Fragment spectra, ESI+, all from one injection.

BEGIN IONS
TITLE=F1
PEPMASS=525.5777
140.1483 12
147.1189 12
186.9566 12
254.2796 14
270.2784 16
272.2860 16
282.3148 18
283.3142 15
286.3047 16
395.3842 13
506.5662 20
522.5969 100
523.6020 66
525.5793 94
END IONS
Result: No confident match or formula. Eluted at 576 s.

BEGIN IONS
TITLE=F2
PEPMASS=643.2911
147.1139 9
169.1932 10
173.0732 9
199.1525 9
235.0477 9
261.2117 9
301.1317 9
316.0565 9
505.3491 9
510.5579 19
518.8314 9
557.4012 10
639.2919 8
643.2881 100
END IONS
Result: Best ion formula, uncertain: C33H50NaO7P2+. This ion alone may not settle the call. Eluted at 550 s.

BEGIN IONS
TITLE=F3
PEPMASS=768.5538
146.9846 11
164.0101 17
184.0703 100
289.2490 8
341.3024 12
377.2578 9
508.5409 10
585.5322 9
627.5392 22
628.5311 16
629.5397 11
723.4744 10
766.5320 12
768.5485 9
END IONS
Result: Best ion formula, uncertain: C43H79NO8P+. This scan alone may not settle the call. Eluted at 568 s.

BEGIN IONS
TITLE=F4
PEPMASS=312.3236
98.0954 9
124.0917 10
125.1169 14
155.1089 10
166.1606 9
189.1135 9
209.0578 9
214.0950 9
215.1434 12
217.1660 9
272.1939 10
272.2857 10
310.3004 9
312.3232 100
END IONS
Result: Best ion formula, uncertain: C20H42NO+. This scan alone may not settle the call. Eluted at 594 s.

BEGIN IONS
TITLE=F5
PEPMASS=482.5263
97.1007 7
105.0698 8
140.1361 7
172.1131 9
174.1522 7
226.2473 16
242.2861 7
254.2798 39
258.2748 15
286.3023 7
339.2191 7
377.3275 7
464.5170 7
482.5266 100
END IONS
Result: Precursor loses H2O to 464.5170. Fragments with one fitting formula: 105.0698 C8H9+, 97.1007 C7H13+. Eluted at 518 s.

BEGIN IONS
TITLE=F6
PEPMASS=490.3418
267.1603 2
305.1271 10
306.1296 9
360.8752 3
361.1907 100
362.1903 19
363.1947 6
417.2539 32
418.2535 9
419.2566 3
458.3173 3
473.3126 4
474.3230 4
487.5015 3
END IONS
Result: Best ion formula, uncertain: C29H49NO3P+. Confidence 0.52. Eluted at 559 s.
Structure candidates for C29H45O3P [M+NH4]+, most likely first: CC(C)(C)c1ccc(OP(C)(=O)Oc2ccc(C(C)(C)C)cc2C(C)(C)C)c(C(C)(C)C)c1, p=24% | bis(2,4-ditert-butylphenyl) methyl phosphite, COP(Oc1ccc(C(C)(C)C)cc1C(C)(C)C)Oc1ccc(C(C)(C)C)cc1C(C)(C)C, p=7% | not listed, p=69%
Assigned peaks: 305.1271: C17H22O3P+ | 361.1907: C21H30O3P+ | 417.2539: C25H38O3P+ (C4H11N lost)

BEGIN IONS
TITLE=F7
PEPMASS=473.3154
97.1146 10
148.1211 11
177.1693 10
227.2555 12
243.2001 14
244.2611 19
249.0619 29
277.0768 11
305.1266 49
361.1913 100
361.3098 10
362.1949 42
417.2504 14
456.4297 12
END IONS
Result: Composition C29H46O3P+; not identified further. This scan alone may not settle the call. Much of the strong signal is not assigned to this ion. Eluted at 552 s.

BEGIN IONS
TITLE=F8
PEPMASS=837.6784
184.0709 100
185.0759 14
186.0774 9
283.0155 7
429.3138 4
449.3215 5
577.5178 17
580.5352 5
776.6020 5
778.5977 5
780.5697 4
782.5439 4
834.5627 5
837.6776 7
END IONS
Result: Best ion formula, uncertain: C49H94N2O6P+. Much of the strong signal is not assigned to this ion. Eluted at 517 s.

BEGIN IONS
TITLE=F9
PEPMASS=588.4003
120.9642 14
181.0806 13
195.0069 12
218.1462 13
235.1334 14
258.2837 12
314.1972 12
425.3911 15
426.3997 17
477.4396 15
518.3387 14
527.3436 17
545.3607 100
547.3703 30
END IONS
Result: Best ion formula, uncertain: C29H60NNaO7P+. This ion alone may not settle the call. Eluted at 576 s.

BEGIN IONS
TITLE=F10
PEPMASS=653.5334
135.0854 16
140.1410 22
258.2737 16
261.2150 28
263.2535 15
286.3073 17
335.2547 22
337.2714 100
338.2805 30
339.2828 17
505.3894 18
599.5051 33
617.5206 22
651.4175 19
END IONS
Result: Best ion formula, uncertain: C39H73O7+. This scan alone may not settle the call. Eluted at 545 s.

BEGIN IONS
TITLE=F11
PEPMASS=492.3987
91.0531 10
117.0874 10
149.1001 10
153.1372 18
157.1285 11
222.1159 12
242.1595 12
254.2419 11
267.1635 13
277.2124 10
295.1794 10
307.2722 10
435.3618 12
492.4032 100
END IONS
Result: Best ion formula, uncertain: C28H55NNaO4+. This ion alone may not settle the call. Eluted at 541 s.

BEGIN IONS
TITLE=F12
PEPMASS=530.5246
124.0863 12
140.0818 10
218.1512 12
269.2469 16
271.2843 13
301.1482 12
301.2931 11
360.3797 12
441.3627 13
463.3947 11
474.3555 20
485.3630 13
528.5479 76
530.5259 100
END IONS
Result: Best ion formula, uncertain: C36H68NO+. This scan alone may not settle the call. Much of the strong signal is not assigned to this ion. Eluted at 596 s.

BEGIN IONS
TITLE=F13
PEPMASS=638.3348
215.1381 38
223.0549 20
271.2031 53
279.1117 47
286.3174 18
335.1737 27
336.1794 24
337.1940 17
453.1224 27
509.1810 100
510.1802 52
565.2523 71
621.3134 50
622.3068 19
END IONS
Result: Best ion formula, uncertain: C33H54NO7P2+. Confidence 0.58. Eluted at 556 s.
Assigned peaks: 271.2031: C19H27O+ | 337.1940: C26H25+ | 453.1224: C21H27O7P2+ | 509.1810: C25H35O7P2+ | 510.1802: C24H34NO7P2+ | 622.3068: C32H50NO7P2+ (CH4 lost)

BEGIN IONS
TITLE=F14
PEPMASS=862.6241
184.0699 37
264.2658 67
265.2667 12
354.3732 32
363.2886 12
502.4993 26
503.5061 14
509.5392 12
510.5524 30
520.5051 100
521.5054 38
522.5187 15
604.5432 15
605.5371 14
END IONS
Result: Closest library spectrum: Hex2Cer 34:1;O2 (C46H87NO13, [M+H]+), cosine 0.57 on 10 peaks; too weak to name it. Eluted at 584 s.

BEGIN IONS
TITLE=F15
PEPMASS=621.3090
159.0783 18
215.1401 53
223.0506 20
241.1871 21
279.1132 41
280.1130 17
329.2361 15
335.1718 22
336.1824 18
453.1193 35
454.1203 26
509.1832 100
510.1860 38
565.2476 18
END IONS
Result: Composition C33H51O7P2+; not identified further. This scan alone may not settle the call. Eluted at 552 s.

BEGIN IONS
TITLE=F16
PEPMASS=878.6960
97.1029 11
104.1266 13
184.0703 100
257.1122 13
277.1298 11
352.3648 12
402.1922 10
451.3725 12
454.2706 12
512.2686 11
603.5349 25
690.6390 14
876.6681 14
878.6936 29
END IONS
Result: Best ion formula, uncertain: C52H97NO7P+. Eluted at 558 s.

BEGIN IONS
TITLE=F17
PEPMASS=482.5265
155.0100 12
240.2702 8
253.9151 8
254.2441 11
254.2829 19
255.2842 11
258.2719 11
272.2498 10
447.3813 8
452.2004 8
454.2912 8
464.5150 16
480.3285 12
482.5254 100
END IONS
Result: Best ion formula, uncertain: C32H68NO+. This scan alone may not settle the call. Eluted at 561 s.

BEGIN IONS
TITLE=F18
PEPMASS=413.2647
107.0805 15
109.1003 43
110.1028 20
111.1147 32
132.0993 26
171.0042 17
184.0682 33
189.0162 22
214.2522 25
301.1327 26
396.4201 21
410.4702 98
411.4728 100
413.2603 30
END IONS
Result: Best ion formula, uncertain: C24H38NaO4+. This scan alone may not settle the call. Much of the strong signal is not assigned to this ion. Eluted at 562 s.

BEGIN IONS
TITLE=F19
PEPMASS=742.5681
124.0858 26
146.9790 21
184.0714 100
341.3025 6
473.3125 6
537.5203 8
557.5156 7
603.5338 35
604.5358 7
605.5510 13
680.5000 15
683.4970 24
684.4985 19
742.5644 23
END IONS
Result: C42H81NO7P+; most likely C42H80NO7P as [M+H]+. No structure assigned. Class: Glycerophospholipids. Confidence 0.82. Eluted at 554 s.
Assigned peaks: 341.3025: C21H41O3+ | 537.5203: C35H69O3+ | 603.5338: C39H71O4+ | 605.5510: C39H73O4+ | 680.5000: C39H71NO6P+ (C3H10O lost) | 683.4970: C39H72O7P+ (C3H9N lost) | 684.4985: C38H71NO7P+ (C4H10 lost) | 742.5644: precursor

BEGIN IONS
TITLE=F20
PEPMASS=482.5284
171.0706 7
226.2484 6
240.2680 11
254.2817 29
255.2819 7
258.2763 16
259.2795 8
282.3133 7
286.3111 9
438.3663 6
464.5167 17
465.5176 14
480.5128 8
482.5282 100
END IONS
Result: Composition C32H68NO+; not identified further. This scan alone may not settle the call. Eluted at 591 s.

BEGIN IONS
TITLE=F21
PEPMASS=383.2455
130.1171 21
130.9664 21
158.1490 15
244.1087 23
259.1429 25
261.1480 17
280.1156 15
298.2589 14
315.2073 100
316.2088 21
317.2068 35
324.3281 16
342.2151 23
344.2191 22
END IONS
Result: Best ion formula, uncertain: C27H31N2+. This scan alone may not settle the call. Much of the strong signal is not assigned to this ion. Eluted at 598 s.

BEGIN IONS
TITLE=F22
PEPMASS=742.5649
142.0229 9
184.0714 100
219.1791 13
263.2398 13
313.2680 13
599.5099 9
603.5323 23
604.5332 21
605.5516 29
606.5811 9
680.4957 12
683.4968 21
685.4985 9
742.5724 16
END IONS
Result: A weak lead: PC O-34:3, C42H80NO7P, [M+H]+. This scan alone may not settle the call. Confidence 0.69. Eluted at 577 s.
Assigned peaks: 603.5323: C39H71O4+ | 605.5516: C39H73O4+ | 606.5811: C39H76NO3+ | 680.4957: C39H71NO6P+ (C3H10O lost) | 683.4968: C39H72O7P+ (C3H9N lost) | 742.5724: precursor

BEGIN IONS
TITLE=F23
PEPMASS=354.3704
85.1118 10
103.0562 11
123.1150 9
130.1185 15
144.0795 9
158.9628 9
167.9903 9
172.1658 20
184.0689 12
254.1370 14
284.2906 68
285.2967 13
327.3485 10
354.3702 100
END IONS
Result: C23H48NO+; most likely C23H47NO as [M+H]+. No structure assigned. Much of the strong signal is not assigned to this ion. Eluted at 587 s.

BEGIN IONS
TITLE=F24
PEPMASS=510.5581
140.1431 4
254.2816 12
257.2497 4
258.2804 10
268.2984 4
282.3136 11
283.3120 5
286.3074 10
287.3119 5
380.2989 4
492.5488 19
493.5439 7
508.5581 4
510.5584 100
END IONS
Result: Best ion formula, uncertain: C34H72NO+. Eluted at 517 s.

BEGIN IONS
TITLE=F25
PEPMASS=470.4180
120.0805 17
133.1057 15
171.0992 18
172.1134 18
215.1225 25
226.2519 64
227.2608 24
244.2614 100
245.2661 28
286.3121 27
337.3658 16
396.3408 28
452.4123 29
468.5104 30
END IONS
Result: Composition C28H56NO4+; not identified further. Much of the strong signal is not assigned to this ion. Eluted at 545 s.

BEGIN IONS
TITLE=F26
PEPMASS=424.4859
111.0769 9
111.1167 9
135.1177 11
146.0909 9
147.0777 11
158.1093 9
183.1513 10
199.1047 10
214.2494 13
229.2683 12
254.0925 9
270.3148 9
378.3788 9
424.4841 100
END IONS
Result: Best ion formula, uncertain: C29H62N+. This scan alone may not settle the call. Eluted at 579 s.

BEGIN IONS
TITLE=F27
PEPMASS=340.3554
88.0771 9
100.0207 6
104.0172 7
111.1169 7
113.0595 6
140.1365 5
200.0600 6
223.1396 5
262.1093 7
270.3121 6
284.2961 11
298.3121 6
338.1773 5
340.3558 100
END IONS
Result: Best ion formula, uncertain: C22H46NO+. Eluted at 575 s.

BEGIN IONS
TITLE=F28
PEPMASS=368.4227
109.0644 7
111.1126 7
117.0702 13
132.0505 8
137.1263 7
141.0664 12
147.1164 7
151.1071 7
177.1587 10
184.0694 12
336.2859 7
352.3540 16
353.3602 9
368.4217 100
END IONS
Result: Fragments with one fitting formula: 147.1164 C11H15+, 117.0702 C9H9+. Eluted at 552 s.

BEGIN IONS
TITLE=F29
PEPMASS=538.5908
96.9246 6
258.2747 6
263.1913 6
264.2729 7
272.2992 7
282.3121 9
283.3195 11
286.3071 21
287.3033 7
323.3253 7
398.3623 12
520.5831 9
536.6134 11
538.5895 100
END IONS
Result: Best ion formula, uncertain: C36H76NO+. This scan alone may not settle the call. Eluted at 538 s.

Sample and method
Species: Homo sapiens
Mass spectrometer: maXis
Sample metadata: dose: pH 5; clinical group: cystic fibrosis; treatment: culture in medium at set pH; material: cystic fibrosis sputum
Data set: WinCF pH Experiment Dec 2015
Repository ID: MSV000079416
